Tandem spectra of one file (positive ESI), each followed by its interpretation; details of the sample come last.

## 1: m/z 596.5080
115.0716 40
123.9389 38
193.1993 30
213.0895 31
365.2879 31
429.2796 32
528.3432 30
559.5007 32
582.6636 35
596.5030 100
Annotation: The ion is C32H70NO8+. A better scan would help confirm this. Some main peaks are unassigned, so the spectrum may be mixed. It comes off at 531 s.

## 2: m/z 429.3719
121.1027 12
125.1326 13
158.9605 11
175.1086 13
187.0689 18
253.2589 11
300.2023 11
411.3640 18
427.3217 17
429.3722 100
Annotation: Ion formula probably C29H49O2+. It comes off at 532 s.

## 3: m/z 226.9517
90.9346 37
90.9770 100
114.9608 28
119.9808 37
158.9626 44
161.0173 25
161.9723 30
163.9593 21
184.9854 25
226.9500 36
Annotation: Likely inorganic or metal-containing ion. A better scan would help confirm this. It comes off at 532 s.

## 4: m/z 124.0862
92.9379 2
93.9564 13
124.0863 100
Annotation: The ion is C6H10N3+. A better scan would help confirm this. It comes off at 533 s.

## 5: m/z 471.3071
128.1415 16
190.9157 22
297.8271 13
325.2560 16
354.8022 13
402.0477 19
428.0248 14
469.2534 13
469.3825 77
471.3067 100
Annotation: Ion formula probably C27H44NaO5+. This ion alone may not settle the call. Some main peaks are unassigned, so the spectrum may be mixed. It comes off at 539 s.

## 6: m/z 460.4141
95.0858 100 C7H11+
109.1012 68 C8H13+
121.1029 80
123.1160 75 C9H15+
133.0996 65 C10H13+
135.1155 82 C10H15+
161.1325 65 C12H17+
189.1633 70 C14H21+
425.3768 88 C30H49O+ (H2O + NH3 lost)
426.3799 69
Annotation: Ion formula probably C30H54NO2+. It comes off at 542 s.

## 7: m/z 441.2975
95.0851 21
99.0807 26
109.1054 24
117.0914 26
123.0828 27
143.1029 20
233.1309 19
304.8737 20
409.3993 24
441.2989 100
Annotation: Ion formula probably C26H42NaO4+. This ion alone may not settle the call. Some main peaks are unassigned, so the spectrum may be mixed. It comes off at 545 s.

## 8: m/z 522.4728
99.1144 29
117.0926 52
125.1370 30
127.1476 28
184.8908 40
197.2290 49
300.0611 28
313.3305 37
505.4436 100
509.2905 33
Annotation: Losses from the precursor: NH3 to 505.4436. Small ions: 127.1476 C9H19+. It comes off at 545 s.

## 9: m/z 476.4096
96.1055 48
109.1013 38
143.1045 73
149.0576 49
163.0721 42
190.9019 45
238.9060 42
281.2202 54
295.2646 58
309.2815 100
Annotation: Ion formula probably C30H54NO3+. Some main peaks are unassigned, so the spectrum may be mixed. It comes off at 546 s.

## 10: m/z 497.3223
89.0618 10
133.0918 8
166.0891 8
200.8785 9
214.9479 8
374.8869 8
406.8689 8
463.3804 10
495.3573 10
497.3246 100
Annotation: Ion formula probably C29H46NaO5+. This ion alone may not settle the call. It comes off at 546 s.

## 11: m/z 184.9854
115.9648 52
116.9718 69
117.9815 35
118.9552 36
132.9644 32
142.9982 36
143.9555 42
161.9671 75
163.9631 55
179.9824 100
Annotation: Likely inorganic or metal-containing ion. A better scan would help confirm this. It comes off at 547 s.

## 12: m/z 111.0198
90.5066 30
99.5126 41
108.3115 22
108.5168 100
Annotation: Ion formula probably C2H8O3P+. A better scan would help confirm this. Some main peaks are unassigned, so the spectrum may be mixed. It comes off at 548 s.

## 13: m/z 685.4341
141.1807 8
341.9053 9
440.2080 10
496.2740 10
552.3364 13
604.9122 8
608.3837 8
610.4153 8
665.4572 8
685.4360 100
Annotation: The ion is C42H63NaO4P+. This ion alone may not settle the call. It comes off at 548 s.

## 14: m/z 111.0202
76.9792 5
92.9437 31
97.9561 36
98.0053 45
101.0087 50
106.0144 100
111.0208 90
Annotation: Ion formula probably C2H8O3P+. A better scan would help confirm this. Some main peaks are unassigned, so the spectrum may be mixed. It comes off at 555 s.

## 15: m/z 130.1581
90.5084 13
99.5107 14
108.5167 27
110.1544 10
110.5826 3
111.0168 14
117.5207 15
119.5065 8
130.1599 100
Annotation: Ion formula probably C8H20N+. A better scan would help confirm this. It comes off at 556 s.

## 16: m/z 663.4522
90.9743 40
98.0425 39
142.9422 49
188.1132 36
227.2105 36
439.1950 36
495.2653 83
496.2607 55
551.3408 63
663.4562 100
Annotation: The ion is C42H64O4P+. A better scan would help confirm this. Some main peaks are unassigned, so the spectrum may be mixed. It comes off at 557 s.

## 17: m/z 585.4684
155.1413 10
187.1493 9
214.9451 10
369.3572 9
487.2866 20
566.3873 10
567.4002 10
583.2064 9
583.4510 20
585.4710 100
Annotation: The ion is C32H66NaO7+. This ion alone may not settle the call. It comes off at 564 s.

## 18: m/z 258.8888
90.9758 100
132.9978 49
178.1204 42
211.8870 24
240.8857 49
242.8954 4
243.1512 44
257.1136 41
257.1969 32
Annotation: Likely inorganic or metal-containing ion. A better scan would help confirm this. It comes off at 565 s.

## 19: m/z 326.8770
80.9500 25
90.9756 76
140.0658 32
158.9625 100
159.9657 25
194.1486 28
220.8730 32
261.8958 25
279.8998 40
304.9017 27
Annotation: Likely inorganic or metal-containing ion. A better scan would help confirm this. It comes off at 567 s.

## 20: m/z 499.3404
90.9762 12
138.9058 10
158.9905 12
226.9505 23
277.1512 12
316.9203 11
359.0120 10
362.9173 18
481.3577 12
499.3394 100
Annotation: Ion formula probably C29H48NaO5+. This ion alone may not settle the call. It comes off at 570 s.

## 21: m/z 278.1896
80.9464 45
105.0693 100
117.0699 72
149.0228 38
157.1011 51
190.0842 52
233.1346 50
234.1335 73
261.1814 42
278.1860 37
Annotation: Ion formula probably C20H24N+. Some main peaks are unassigned, so the spectrum may be mixed. It comes off at 570 s.

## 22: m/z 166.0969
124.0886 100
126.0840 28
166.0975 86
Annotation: The ion is C8H12N3O+. A better scan would help confirm this. It comes off at 572 s.

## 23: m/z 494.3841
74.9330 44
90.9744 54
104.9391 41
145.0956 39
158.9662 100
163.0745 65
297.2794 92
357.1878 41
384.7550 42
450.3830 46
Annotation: Ion formula probably C29H52NO5+. A better scan would help confirm this. Some main peaks are unassigned, so the spectrum may be mixed. It comes off at 572 s.

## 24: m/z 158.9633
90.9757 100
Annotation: Reads as salt cluster ion (C2H2O4Na3+). A better scan would help confirm this. It comes off at 583 s.

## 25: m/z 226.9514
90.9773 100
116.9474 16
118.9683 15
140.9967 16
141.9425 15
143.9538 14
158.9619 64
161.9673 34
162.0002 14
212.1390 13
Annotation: Likely inorganic or metal-containing ion. A better scan would help confirm this. It comes off at 584 s.

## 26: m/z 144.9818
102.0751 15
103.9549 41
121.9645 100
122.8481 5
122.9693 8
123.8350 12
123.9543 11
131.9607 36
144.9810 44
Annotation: Likely inorganic or metal-containing ion. It comes off at 587 s.

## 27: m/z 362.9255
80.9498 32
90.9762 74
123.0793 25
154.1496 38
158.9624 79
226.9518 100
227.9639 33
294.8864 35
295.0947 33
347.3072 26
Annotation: Likely inorganic or metal-containing ion. A better scan would help confirm this. It comes off at 590 s.

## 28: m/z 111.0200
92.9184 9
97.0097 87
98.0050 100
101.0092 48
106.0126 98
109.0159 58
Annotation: Ion formula probably C2H8O3P+. A better scan would help confirm this. It comes off at 590 s.

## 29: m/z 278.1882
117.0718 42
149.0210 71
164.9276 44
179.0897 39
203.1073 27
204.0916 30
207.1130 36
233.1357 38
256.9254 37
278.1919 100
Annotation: The ion is C20H24N+. A better scan would help confirm this. Some main peaks are unassigned, so the spectrum may be mixed. It comes off at 590 s.

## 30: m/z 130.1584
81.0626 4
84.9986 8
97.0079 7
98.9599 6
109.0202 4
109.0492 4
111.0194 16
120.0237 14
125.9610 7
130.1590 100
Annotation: Ion formula probably C8H20N+. A better scan would help confirm this. It comes off at 591 s.

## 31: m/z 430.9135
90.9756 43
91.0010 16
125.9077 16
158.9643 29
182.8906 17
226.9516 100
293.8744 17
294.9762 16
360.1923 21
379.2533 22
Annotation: Likely inorganic or metal-containing ion. A better scan would help confirm this. It comes off at 595 s.

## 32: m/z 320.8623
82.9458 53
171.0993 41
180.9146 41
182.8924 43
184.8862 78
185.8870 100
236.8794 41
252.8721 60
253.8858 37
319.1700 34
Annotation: Likely inorganic or metal-containing ion. A better scan would help confirm this. It comes off at 596 s.

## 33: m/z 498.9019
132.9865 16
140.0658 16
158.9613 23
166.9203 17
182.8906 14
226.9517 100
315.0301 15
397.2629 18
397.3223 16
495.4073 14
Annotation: Likely inorganic or metal-containing ion. A better scan would help confirm this. It comes off at 597 s.

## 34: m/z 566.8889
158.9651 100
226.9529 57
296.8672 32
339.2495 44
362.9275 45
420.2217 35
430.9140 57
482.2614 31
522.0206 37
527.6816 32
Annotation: Likely inorganic or metal-containing ion. A better scan would help confirm this. It comes off at 597 s.

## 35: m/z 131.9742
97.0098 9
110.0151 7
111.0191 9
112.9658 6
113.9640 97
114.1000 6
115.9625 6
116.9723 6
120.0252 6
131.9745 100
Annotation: Likely inorganic or metal-containing ion. It comes off at 600 s.

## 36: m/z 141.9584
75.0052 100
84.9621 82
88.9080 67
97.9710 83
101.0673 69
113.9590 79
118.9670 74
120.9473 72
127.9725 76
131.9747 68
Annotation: Likely inorganic or metal-containing ion. A better scan would help confirm this. It comes off at 600 s.

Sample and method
Sample origin: Homo sapiens
Mass spectrometer: maXis
Sample: treatment: personal products resumed; time: week 9; material: skin swab, Face; method: C18 positive ESI, maXis Q-TOF; clinical group: healthy
Dataset: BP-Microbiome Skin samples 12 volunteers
